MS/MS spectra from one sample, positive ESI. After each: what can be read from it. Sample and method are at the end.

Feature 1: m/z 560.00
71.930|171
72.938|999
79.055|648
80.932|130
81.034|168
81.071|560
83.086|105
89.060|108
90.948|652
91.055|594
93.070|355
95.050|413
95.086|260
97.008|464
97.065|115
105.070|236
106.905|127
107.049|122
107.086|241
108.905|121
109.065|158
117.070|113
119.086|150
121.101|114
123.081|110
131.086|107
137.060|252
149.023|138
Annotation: Likely inorganic or metal-containing ion. A better scan would help confirm this. Confidence 0.78. Elutes at 19.1 min.

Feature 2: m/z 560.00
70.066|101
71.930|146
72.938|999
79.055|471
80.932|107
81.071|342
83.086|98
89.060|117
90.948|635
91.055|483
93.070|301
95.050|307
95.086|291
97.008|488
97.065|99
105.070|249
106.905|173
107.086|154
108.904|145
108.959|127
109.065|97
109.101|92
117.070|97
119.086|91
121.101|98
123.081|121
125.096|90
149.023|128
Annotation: Likely inorganic or metal-containing ion. A better scan would help confirm this. Confidence 0.78. Elutes at 19.3 min.

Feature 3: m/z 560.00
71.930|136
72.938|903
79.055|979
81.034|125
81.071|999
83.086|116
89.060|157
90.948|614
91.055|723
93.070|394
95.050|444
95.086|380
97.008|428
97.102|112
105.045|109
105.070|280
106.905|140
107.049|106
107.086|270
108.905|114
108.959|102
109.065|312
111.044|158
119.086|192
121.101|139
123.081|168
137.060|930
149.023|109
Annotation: Likely inorganic or metal-containing ion. A better scan would help confirm this. Confidence 0.78. Elutes at 19.2 min.

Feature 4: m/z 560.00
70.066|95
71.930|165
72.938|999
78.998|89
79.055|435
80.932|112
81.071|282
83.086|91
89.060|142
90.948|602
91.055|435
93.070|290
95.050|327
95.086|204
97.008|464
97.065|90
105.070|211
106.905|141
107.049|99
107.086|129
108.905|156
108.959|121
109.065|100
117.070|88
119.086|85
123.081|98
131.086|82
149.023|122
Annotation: Likely inorganic or metal-containing ion. A better scan would help confirm this. Confidence 0.78. Elutes at 19.3 min.

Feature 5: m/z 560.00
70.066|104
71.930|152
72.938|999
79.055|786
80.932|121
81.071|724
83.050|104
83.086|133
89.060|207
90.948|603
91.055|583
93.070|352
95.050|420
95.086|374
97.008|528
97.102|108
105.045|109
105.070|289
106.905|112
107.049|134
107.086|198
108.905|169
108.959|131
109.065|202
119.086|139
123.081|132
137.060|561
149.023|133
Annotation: Likely inorganic or metal-containing ion. A better scan would help confirm this. Confidence 0.78. Elutes at 19.2 min.

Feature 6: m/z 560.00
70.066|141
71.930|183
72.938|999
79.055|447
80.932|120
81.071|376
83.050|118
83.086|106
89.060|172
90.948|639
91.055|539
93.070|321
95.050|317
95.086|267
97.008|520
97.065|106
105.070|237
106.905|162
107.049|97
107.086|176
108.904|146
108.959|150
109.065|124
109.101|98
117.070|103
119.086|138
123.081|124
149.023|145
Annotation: Likely inorganic or metal-containing ion. A better scan would help confirm this. Confidence 0.78. Elutes at 19.1 min.

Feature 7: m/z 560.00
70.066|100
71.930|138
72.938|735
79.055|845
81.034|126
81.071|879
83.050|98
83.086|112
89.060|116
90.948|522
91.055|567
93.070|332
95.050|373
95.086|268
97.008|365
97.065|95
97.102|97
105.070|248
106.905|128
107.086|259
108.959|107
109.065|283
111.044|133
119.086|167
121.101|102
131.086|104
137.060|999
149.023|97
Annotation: Likely inorganic or metal-containing ion. A better scan would help confirm this. Confidence 0.78. Elutes at 19.1 min.

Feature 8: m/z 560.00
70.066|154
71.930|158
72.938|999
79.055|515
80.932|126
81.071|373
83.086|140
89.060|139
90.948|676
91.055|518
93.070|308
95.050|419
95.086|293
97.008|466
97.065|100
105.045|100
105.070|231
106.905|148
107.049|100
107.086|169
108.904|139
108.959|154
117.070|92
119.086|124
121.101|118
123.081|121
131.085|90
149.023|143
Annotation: Likely inorganic or metal-containing ion. A better scan would help confirm this. Confidence 0.78. Elutes at 19.3 min.

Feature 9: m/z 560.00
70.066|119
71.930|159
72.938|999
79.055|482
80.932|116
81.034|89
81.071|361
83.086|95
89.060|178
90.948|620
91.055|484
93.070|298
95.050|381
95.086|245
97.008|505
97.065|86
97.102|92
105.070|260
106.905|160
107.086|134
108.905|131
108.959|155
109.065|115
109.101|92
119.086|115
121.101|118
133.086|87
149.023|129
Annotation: Likely inorganic or metal-containing ion. A better scan would help confirm this. Confidence 0.78. Elutes at 19.3 min.

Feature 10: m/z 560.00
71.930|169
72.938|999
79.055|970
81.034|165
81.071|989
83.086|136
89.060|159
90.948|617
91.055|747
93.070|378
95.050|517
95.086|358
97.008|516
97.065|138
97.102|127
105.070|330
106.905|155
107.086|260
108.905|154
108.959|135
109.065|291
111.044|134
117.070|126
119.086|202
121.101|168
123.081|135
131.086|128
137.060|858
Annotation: Likely inorganic or metal-containing ion. A better scan would help confirm this. Confidence 0.78. Elutes at 19.1 min.

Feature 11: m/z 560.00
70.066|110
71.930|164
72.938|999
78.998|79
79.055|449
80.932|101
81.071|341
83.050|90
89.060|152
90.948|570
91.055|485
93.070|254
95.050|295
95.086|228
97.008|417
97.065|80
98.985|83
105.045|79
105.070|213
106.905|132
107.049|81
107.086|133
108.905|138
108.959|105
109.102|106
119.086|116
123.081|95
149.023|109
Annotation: Likely inorganic or metal-containing ion. A better scan would help confirm this. Confidence 0.78. Elutes at 19.2 min.

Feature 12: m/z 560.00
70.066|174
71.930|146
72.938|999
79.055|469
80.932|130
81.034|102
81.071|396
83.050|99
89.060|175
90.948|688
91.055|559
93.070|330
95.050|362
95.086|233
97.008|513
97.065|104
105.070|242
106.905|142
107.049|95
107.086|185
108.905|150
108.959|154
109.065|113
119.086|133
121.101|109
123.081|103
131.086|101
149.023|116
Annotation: Likely inorganic or metal-containing ion. A better scan would help confirm this. Confidence 0.78. Elutes at 19.1 min.

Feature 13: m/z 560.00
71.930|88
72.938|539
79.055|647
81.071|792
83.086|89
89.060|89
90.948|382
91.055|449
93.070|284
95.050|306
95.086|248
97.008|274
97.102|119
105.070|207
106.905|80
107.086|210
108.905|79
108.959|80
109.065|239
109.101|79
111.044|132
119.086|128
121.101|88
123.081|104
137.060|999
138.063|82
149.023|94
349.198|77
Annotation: Likely inorganic or metal-containing ion. A better scan would help confirm this. Confidence 0.78. Elutes at 19.2 min.

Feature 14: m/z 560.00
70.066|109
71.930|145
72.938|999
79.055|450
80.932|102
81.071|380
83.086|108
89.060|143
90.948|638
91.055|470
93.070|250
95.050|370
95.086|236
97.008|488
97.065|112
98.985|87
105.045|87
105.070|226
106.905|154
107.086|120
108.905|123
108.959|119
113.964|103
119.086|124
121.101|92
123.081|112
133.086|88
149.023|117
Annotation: Likely inorganic or metal-containing ion. A better scan would help confirm this. Confidence 0.78. Elutes at 19.3 min.

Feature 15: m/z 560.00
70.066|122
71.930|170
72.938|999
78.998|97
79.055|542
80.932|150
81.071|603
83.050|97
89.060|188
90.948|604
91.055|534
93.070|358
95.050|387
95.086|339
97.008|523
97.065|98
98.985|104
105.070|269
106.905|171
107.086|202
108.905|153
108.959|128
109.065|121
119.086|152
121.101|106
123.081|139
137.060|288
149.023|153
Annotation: Likely inorganic or metal-containing ion. A better scan would help confirm this. Confidence 0.78. Elutes at 19.2 min.

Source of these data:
Mass spectrometer: Q Exactive
Study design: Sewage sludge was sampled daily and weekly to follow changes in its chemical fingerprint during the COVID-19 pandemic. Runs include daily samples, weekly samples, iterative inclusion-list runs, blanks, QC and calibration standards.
This injection: material: sewage sludge
Study: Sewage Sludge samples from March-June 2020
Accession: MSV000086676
